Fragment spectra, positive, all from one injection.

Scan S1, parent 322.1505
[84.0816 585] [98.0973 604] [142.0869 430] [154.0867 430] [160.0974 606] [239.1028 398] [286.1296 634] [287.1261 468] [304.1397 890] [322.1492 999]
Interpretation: Neutral losses: 2 H2O to 286.1296, C6H10O5 to 160.0974, C6H12O6 to 142.0869. By mass alone: 160.0974 C7H14NO3+, 154.0867 C8H12NO2+, 142.0869 C7H12NO2+, 98.0973 C6H12N+, 84.0816 C5H10N+. Possible markers: 84.0816 (lysine or pipecolate immonium). RT = 52 s

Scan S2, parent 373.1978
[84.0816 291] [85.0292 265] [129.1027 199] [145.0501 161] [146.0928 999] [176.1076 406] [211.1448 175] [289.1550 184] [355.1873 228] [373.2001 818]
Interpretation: Neutral losses: H2O to 355.1873, C6H10O5 to 211.1448. By mass alone: 146.0928 C5H12N3O2+, 145.0501 C6H9O4+, 129.1027 C6H13N2O+, 85.0292 C4H5O2+, 84.0816 C5H10N+. Possible markers: 84.0816 (lysine or pipecolate immonium). RT = 56 s

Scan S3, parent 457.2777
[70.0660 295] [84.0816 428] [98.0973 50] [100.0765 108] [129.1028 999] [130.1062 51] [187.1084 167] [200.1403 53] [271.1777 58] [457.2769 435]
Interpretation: By mass alone: 129.1028 C6H13N2O+, 100.0765 C5H10NO+, 84.0816 C5H10N+. Possible markers: 84.0816 (lysine or pipecolate immonium). Candidate ion formulas, none certain: C20H37N6O6+ (78% of fragment height). RT = 57 s

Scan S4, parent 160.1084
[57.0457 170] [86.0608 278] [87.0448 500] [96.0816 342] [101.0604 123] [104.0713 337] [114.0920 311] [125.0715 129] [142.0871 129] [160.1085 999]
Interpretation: Tentatively 4-[(N'-methylcarbamimidoyl)amino]butanoic acid, CN=C(N)NCCCC(=O)O (C6H13N3O2, [M+H]+). RT = 56 s.
Structure candidates for C6H13N3O2 [M+H]+, most likely first: 4-[(N'-methylcarbamimidoyl)amino]butanoic acid, CN=C(N)NCCCC(=O)O (0.58); none of these (0.42)
Fragment ions: 57.0457: C2H5N2+; 86.0608: C4H8NO+ loss of C2H6N2O; 87.0448: C4H7O2+ loss of C2H7N3; 101.0604: C5H9O2+ loss of CH5N3; 104.0713: C4H10NO2+ loss of C2H4N2; 125.0715: C6H9N2O+ loss of H2O + NH3; 160.1085: C6H14N3O2+ precursor

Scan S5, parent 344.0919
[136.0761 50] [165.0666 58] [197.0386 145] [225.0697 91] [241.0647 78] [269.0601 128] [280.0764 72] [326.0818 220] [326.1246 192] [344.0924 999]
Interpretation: Best ion formula, uncertain: C13H18N3O6S+. RT = 52 s.
Fragment ions: 136.0761: C8H10NO+; 165.0666: C8H9N2O2+; 197.0386: C8H9N2O2S+; 225.0697: C10H13N2O2S+; 241.0647: C10H13N2O3S+; 269.0601: C11H13N2O4S+ loss of C2H5NO2; 280.0764: C12H14N3O3S+ loss of CH2O2 + H2O; 326.0818: C13H16N3O5S+ loss of H2O; 344.0924: C13H18N3O6S+ precursor

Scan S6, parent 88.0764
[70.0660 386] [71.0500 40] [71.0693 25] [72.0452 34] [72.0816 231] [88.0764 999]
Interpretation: Neutral losses: NH3 to 71.0500, H2O to 70.0660. By mass alone: 72.0816 C4H10N+, 72.0452 C3H6NO+, 71.0500 C4H7O+, 70.0660 C4H8N+. Possible markers: 70.0660 (proline immonium). RT = 56 s

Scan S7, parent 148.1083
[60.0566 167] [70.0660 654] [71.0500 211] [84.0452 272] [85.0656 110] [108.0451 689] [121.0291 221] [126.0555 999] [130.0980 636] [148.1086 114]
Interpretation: C5H14N3O2+; most likely C5H13N3O2 as [M+H]+. No structure assigned. RT = 56 s.
Structure candidates for C5H13N3O2 [M+H]+, most likely first: 2-(4,4-dihydroxybutyl)guanidine, NC(N)=NCCCC(O)O (0.32); none of these (0.68)
Fragment ions: 70.0660: C4H8N+ loss of CH6N2O2; 71.0500: C4H7O+ loss of CH7N3O; 84.0452: C4H6NO+ loss of CH8N2O; 130.0980: C5H12N3O+ loss of H2O; 148.1086: C5H14N3O2+ precursor

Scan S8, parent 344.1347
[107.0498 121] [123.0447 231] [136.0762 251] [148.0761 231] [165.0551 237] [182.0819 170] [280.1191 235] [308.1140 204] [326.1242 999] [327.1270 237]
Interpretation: Ion formula C15H22NO8+; adduct and structure open. Class: Carboxylic acids and derivatives. A better scan would help confirm this. RT = 55 s.
Fragment ions: 107.0498: C7H7O+; 123.0447: C7H7O2+; 136.0762: C8H10NO+; 148.0761: C9H10NO+; 165.0551: C9H9O3+; 182.0819: C9H12NO3+; 280.1191: C14H18NO5+ loss of CH2O2 + H2O; 308.1140: C15H18NO6+ loss of 2 H2O

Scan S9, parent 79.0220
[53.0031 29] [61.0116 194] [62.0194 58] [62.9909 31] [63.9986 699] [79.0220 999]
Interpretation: Best ion formula, uncertain: C2H7OS+. RT = 53 s.
Structure candidates for C2H6OS [M+H]+, most likely first: Dimethyl sulfoxide, C[S+](C)[O-] (0.40); 2-Mercaptoethanol, OCCS (0.04); none of these (0.56)
Fragment ions: 61.0116: C2H5S+ loss of H2O; 62.9909: CH3OS+ loss of CH4; 79.0220: C2H7OS+ precursor

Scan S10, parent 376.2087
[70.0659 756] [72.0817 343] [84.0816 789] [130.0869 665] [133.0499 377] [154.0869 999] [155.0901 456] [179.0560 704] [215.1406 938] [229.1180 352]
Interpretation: By mass alone: 154.0869 C8H12NO2+, 130.0869 C6H12NO2+, 84.0816 C5H10N+, 70.0659 C4H8N+. Possible markers: 84.0816 (lysine or pipecolate immonium), 70.0659 (proline immonium). Candidate ion formulas, none certain: C16H30N3O7+ (70% of fragment height). RT = 57 s

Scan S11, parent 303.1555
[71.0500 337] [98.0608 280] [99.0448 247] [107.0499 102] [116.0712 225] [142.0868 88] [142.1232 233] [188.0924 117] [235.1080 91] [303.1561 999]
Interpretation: Likely Mycosporine glutaminol, COC1=C(NC(CO)CCC(N)=O)CC(O)(CO)CC1=O or a close isomer (C13H22N2O6, [M+H]+). RT = 53 s.
Structure candidates for C13H22N2O6 [M+H]+, most likely first: Mycosporine glutaminol, COC1=C(NC(CO)CCC(N)=O)CC(O)(CO)CC1=O (0.33); Mycosporine-ornithine, COC1=C(NCCCC(N)C(=O)O)CC(O)(CO)CC1=O (0.05); none of these (0.62)
Fragment ions: 71.0500: C4H7O+; 98.0608: C5H8NO+; 99.0448: C5H7O2+; 107.0499: C7H7O+; 116.0712: C5H10NO2+; 142.0868: C7H12NO2+; 142.1232: C8H16NO+; 188.0924: C8H14NO4+; 303.1561: C13H23N2O6+ precursor

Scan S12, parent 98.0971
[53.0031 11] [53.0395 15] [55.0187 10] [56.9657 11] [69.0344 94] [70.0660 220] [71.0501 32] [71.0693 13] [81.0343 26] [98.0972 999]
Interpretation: C6H12N+; most likely C6H11N as [M+H]+. No structure assigned. RT = 52 s.
Fragment ions: 53.0395: C4H5+ loss of C2H7N; 70.0660: C4H8N+ loss of C2H4; 98.0972: C6H12N+ precursor

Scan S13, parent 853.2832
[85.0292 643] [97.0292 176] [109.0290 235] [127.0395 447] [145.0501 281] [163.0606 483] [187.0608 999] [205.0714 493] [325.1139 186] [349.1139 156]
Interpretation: Best ion formula, uncertain: C32H53O26+. RT = 57 s.
Fragment ions: 85.0292: C4H5O2+; 97.0292: C5H5O2+; 109.0290: C6H5O2+; 127.0395: C6H7O3+; 145.0501: C6H9O4+; 163.0606: C6H11O5+; 187.0608: C8H11O5+; 205.0714: C8H13O6+; 325.1139: C12H21O10+; 349.1139: C14H21O10+

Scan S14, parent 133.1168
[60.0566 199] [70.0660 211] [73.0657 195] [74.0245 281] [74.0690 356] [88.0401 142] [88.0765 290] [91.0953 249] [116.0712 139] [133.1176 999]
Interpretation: Unknown. RT = 56 s

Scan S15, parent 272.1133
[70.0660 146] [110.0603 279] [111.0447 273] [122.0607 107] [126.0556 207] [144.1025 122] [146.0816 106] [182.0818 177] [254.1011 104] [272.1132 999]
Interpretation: Ion formula C12H18NO6+; adduct and structure open. A better scan would help confirm this. RT = 52 s.
Fragment ions: 70.0660: C4H8N+; 110.0603: C6H8NO+; 111.0447: C6H7O2+; 122.0607: C7H8NO+; 126.0556: C6H8NO2+; 144.1025: C7H14NO2+; 146.0816: C6H12NO3+; 182.0818: C9H12NO3+ loss of C3H6O3; 272.1132: C12H18NO6+ precursor

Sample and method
Species: Cyrtopodium glutiniferum
Acquired on: Q Exactive Plus
Preparation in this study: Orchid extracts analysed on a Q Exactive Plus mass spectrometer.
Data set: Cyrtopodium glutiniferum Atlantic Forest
